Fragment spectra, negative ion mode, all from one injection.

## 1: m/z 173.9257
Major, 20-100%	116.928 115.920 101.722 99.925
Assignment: Likely metal adduct ion. Estimated probability 0.86. Retention time: 226 s. CE 57.

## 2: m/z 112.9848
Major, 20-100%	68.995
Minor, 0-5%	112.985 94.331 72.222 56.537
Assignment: [M-H]- of C2HF3O2, probably Trifluoroacetic acid, O=C(O)C(F)(F)F. This scan alone may not settle the call. Estimated probability 0.77. Retention time: 226 s. CE 57.
Assigned peaks: 112.985 = C2F3O2- (precursor); 68.995 = CF3- (CO2 lost)
Structure candidates for C2HF3O2 [M-H]-, most likely first: Trifluoroacetic acid, O=C(O)C(F)(F)F, p=77%; other, p=23%

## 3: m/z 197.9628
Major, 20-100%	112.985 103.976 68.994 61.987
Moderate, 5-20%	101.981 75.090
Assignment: Likely salt cluster ion: C2NO5F3Na-. Estimated probability 0.97. Retention time: 226 s. CE 57.

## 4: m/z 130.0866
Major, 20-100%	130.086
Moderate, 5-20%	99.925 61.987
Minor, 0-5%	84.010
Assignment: Tentative composition C6H12NO2-. This scan alone may not settle the call. Retention time: 226 s. CE 57.

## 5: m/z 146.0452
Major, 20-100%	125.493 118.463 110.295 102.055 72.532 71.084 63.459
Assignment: Ion formula C5H8NO4-; adduct and structure open. This scan alone may not settle the call. Much of the strong signal is not assigned to this ion. Retention time: 227 s. CE 57.

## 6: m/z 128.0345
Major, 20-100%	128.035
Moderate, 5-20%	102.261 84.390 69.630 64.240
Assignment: Tentative composition C5H6NO3-. This scan alone may not settle the call. Retention time: 227 s. CE 57.

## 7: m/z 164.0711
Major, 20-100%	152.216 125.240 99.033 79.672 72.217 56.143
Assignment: Ion formula C9H10NO2-; adduct and structure open. This scan alone may not settle the call. Much of the strong signal is not assigned to this ion. Retention time: 228 s. CE 57.

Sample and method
Acquired on: Thermo Q Exactive HF hybrid Orbitrap
Treatment: Piroxicam
Material: bacterial growth medium
Run type: medium control
Dose: 20 µM
Medium: Brain Heart Infusion
Run details: sample source: bacterial growth media
Dataset: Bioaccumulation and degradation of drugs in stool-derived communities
